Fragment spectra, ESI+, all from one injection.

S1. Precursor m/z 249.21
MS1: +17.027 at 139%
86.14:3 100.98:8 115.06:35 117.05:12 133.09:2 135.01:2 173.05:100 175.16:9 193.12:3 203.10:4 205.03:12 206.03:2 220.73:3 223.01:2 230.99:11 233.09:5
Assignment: Tentative composition C13H29O4+. The call may need more than this one scan. Retention 9.0 min. Collision energy 35.

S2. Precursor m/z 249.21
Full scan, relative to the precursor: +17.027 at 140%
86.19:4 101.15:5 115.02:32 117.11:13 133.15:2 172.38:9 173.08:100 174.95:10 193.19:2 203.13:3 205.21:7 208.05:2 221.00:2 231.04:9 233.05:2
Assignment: Tentative composition C13H29O4+. The call may need more than this one scan. Retention 9.0 min. Collision energy 35.

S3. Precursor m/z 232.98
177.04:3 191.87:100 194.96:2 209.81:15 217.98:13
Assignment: Likely inorganic or metal-containing ion. This scan alone may not settle the call. Retention 9.1 min. Collision energy 35.

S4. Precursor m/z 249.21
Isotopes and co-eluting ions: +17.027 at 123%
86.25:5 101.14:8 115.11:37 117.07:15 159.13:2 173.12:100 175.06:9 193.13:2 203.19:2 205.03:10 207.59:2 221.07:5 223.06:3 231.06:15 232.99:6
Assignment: Tentative composition C13H29O4+. The call may need more than this one scan. Retention 9.1 min. Collision energy 35.

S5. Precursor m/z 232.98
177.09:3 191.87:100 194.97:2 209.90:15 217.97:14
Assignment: Likely inorganic or metal-containing ion. This scan alone may not settle the call. Retention 9.1 min. Collision energy 35.

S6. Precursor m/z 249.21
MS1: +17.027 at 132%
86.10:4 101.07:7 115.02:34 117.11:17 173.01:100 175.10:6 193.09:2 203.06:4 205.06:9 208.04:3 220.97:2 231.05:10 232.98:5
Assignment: Tentative composition C13H29O4+. The call may need more than this one scan. Retention 9.1 min. Collision energy 35.

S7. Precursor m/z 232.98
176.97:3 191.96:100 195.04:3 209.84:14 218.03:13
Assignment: Likely inorganic or metal-containing ion. This scan alone may not settle the call. Retention 9.1 min. Collision energy 35.

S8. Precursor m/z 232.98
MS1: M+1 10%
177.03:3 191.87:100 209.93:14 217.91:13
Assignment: Likely inorganic or metal-containing ion. This scan alone may not settle the call. Retention 9.1 min. Collision energy 35.

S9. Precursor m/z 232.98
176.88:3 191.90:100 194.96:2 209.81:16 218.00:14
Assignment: Likely inorganic or metal-containing ion. This scan alone may not settle the call. Retention 9.2 min. Collision energy 35.

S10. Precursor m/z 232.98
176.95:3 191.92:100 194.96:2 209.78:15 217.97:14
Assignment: Likely inorganic or metal-containing ion. This scan alone may not settle the call. Retention 9.2 min. Collision energy 35.

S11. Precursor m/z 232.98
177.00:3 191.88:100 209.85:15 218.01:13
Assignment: Likely inorganic or metal-containing ion. This scan alone may not settle the call. Retention 9.2 min. Collision energy 35.

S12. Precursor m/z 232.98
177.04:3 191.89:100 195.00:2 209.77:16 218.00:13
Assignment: Likely inorganic or metal-containing ion. This scan alone may not settle the call. Retention 9.3 min. Collision energy 35.

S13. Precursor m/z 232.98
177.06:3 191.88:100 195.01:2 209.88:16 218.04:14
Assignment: Likely inorganic or metal-containing ion. This scan alone may not settle the call. Retention 9.3 min. Collision energy 35.

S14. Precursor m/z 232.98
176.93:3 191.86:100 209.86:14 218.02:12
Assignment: Likely inorganic or metal-containing ion. This scan alone may not settle the call. Retention 9.3 min. Collision energy 35.

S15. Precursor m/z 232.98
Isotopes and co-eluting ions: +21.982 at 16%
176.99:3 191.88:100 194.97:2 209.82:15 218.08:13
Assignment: Likely inorganic or metal-containing ion. This scan alone may not settle the call. Retention 9.4 min. Collision energy 35.

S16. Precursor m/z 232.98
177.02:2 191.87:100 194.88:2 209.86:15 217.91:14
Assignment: Likely inorganic or metal-containing ion. This scan alone may not settle the call. Retention 9.4 min. Collision energy 35.

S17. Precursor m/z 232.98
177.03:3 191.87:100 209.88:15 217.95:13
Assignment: Likely inorganic or metal-containing ion. This scan alone may not settle the call. Retention 9.4 min. Collision energy 35.

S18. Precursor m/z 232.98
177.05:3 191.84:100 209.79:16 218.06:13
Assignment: Likely inorganic or metal-containing ion. This scan alone may not settle the call. Retention 9.4 min. Collision energy 35.

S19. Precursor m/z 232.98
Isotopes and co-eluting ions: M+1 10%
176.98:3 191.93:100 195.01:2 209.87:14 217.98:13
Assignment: Likely inorganic or metal-containing ion. This scan alone may not settle the call. Retention 9.5 min. Collision energy 35.

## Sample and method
Instrument: LTQ-FT (Thermo Fisher Scientific)
Run details: blank or medium control
Data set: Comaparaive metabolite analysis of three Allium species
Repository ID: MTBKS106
